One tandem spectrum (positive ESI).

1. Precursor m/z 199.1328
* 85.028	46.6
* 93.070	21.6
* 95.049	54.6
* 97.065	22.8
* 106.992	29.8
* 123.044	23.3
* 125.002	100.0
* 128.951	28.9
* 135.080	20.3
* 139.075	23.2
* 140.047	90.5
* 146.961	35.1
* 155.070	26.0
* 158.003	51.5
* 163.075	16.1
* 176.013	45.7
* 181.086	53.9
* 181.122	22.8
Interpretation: Ion formula probably C11H19O3+. Retention time: 2.7 min.

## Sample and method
Source given for the study: built environment
MS platform: Q Exactive
Sample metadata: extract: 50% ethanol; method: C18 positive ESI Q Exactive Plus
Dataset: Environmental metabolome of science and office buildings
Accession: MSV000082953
